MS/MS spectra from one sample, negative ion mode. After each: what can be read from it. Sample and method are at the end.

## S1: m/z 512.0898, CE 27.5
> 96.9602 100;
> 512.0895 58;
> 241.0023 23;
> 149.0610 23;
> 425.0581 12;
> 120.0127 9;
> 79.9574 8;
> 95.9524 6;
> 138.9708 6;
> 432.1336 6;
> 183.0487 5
Ranked ion formulas (unconfirmed): C18H26NO12S2- 0.21.

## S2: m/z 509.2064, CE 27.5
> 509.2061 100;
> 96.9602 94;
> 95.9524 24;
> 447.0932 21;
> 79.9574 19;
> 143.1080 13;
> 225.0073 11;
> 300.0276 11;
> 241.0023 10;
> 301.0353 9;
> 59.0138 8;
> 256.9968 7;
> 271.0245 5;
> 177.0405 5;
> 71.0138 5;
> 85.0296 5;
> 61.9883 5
Small ions: 143.1080 C8H15O2-, 85.0296 C4H5O2-, 71.0138 C3H3O2-, 59.0138 C2H3O2-. Ranked ion formulas (unconfirmed): C23H33N4O7S- 0.11.

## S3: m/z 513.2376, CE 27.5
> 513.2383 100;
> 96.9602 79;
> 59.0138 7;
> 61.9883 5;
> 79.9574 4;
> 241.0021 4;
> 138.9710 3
Small ions: 59.0138 C2H3O2-. Ranked ion formulas (unconfirmed): C23H37N4O7S- 0.25.

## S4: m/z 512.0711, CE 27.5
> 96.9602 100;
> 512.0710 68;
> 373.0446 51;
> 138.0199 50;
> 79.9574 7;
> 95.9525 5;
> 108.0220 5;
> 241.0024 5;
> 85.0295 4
Ranked ion formulas (unconfirmed): C17H22NO15S- 0.20.

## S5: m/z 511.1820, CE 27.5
> 167.0351 100 = C8H7O4-;
> 96.9602 51;
> 152.0117 44 = C7H4O4-•;
> 425.1489 25;
> 108.0219 21 = C6H4O2-•;
> 153.0197 18 = C7H5O4-;
> 511.1845 12 = precursor;
> 467.1591 12;
> 109.0298 11 = C6H5O2-;
> 123.0454 11 = C7H7O2-;
> 59.0138 7 = C2H3O2-;
> 168.0385 5
Best ion formula, uncertain: C24H31O12-.

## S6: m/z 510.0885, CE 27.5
> 447.0931 100;
> 300.0274 71 = C15H8O7-•;
> 301.0349 52 = C15H9O7-;
> 271.0245 35;
> 61.9883 19;
> 255.0296 16;
> 448.0962 13;
> 151.0037 10;
> 178.9986 5;
> 243.0295 5 = C13H7O5-;
> 302.0393 4
Best ion formula, uncertain: C21H20NO14-.

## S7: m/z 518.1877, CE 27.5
> 61.9883 100;
> 59.0138 51 = C2H3O2-;
> 96.9602 15;
> 101.0246 5 = C4H5O3-;
> 71.0139 5 = C3H3O2-
Best ion formula, uncertain: C22H32NO13-.

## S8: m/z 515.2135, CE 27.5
> 471.2238 100 = C23H35O10- loss of CO2;
> 59.0138 98 = C2H3O2-;
> 96.9602 47;
> 71.0138 40 = C3H3O2-;
> 73.0295 35 = C3H5O2-;
> 101.0245 31 = C4H5O3-;
> 85.0296 24 = C4H5O2-;
> 61.9883 22;
> 179.1081 17 = C11H15O2-;
> 472.2277 17;
> 57.0345 14 = C3H5O-;
> 83.0139 12 = C4H3O2-;
> 99.0452 12 = C5H7O2-;
> 89.0245 11 = C3H5O3-;
> 113.0246 11 = C5H5O3-;
> 249.1501 10 = C15H21O3-;
> 161.0461 7 = C6H9O5-;
> 223.0458 6 = C7H11O8-;
> 129.0195 6 = C5H5O4-;
> 125.0246 6 = C6H5O3-;
> 353.2336 6 = C20H33O5- loss of C4H2O7;
> 147.0453 5 = C9H7O2-;
> 111.0090 5 = C5H3O3-;
> 79.9573 5;
> 87.0089 5 = C3H3O3-;
> 78.9592 5;
> 119.0352 5 = C4H7O4-;
> 205.0354 4 = C7H9O7-
Best ion formula, uncertain: C24H35O12-.

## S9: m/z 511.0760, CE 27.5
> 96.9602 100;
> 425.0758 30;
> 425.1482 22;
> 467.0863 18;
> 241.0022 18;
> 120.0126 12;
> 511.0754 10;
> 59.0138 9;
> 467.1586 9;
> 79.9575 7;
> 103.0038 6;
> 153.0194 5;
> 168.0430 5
Precursor loses CO2 to 467.0863, C3H2O3 to 425.0758. Small ions: 103.0038 C3H3O4-, 59.0138 C2H3O2-. Ranked ion formulas (unconfirmed): C22H24ClN2O6S2- 0.12.

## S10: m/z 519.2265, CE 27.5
> 519.2272 100 = precursor;
> 96.9602 66 = HO4S-;
> 59.0138 31 = C2H3O2-;
> 79.9575 4;
> 95.9523 4;
> 71.0138 4 = C3H3O2-;
> 61.9883 4;
> 85.0295 3 = C4H5O2-;
> 241.0024 3 = C6H9O8S-;
> 256.9977 3 = C6H9O9S-
Best ion formula, uncertain: C24H39O10S-.

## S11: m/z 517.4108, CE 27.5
> 59.0138 100 = C2H3O2-
Best ion formula, uncertain: C29H57O7-.

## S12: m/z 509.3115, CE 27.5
> 59.0138 100 = C2H3O2-;
> 447.0931 14;
> 300.0276 9;
> 301.0354 6;
> 271.0245 4
Ion C28H45O8-, likely [M-H]- of C28H46O8; structure open.

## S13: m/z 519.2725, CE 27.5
> 152.9960 100 = C3H6O5P-;
> 78.9591 50 = O3P-;
> 519.2720 17 = precursor;
> 96.9698 6 = H2O4P-;
> 61.9883 4
Ion C25H44O9P-, likely [M-H]- of C25H45O9P; structure open.

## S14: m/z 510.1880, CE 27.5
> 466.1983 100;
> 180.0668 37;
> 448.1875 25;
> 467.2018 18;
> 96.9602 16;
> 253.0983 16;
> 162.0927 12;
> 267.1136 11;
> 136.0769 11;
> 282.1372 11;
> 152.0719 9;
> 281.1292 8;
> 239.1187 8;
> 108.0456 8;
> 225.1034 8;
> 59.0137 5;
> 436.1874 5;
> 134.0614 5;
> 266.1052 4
Precursor loses CO2 to 466.1983. Small ions: 152.0719 C8H10NO2-, 136.0769 C8H10NO-, 108.0456 C6H6NO-, 59.0137 C2H3O2-. Ranked ion formulas (unconfirmed): C26H28N3O8- 0.22; C27H32N3O3S2- 0.15.

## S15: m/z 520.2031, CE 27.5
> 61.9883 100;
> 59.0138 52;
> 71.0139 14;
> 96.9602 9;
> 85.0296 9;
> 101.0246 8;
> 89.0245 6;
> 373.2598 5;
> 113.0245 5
Small ions: 113.0245 C5H5O3-, 101.0246 C4H5O3-, 89.0245 C3H5O3-, 85.0296 C4H5O2-, 71.0139 C3H3O2-, 59.0138 C2H3O2-.

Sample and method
Study organism: Pithecellobium dulce
Instrument: Q Exactive
Title: Reference metabolome of Pithecellobium dulce, several tissues, redundant spectra removed
